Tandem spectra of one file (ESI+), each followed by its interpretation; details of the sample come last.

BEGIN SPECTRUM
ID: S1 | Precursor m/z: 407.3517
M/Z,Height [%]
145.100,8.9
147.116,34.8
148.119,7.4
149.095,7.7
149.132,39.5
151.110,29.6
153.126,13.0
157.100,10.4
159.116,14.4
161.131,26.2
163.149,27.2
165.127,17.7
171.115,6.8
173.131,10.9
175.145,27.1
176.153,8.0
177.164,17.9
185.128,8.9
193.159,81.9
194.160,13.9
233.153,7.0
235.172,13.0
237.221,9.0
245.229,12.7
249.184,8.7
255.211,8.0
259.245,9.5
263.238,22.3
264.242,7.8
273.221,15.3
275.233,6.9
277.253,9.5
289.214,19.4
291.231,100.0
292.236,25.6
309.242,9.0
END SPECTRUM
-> Likely formula C26H46O3 ([M+H]+, ion C26H47O3+). (p = 0.73). RT 326 s.
Peaks:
m/z 149.095 C10H13O+
m/z 157.100 C12H13+
m/z 159.116 C12H15+
m/z 165.127 C11H17O+
m/z 173.131 C13H17+
m/z 177.164 C13H21+
m/z 193.159 C13H21O+
m/z 237.221 C16H29O+
m/z 249.184 C16H25O2+
m/z 277.253 C19H33O+
m/z 309.242 C19H33O3+

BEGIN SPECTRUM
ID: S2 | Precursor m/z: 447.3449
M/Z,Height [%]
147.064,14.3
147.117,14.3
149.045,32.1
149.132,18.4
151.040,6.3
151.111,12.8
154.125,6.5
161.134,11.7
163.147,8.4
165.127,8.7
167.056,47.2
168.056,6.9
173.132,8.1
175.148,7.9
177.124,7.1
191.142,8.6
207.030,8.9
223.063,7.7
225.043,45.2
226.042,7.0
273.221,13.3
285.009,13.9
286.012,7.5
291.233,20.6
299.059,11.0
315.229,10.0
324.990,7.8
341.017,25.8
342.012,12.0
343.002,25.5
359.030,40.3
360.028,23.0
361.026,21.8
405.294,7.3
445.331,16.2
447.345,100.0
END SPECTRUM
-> Best ion formula, uncertain: C28H47O4+. A better scan would help confirm this. Much of the strong signal is not assigned to this ion. RT 326 s.

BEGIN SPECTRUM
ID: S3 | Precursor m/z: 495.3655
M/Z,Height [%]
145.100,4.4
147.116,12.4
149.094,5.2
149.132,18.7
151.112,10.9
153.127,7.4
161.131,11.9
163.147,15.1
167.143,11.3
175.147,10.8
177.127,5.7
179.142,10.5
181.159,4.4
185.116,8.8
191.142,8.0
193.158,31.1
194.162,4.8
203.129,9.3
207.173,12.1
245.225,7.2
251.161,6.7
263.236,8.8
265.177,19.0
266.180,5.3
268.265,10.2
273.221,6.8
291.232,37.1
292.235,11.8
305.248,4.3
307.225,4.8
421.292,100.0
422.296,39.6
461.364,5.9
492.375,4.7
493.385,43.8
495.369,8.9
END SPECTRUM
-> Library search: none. Formula: undetermined. RT 329 s.

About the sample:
MS platform: maXis
Preparation in this study: Chemically synthesized acyl ester mixtures; LC-MS/MS on Bruker maXis HD Q-ToF, Kinetex polar C18 column, water/acetonitrile with 0.1% formic acid gradient, positive mode.
Material: synthetic acyl ester mixture with fatty acid C19:2
Method: LC-MS/MS, maXis Q-ToF, positive mode
Run type: standard
Data set: Synthetic mixtures of acyl esters
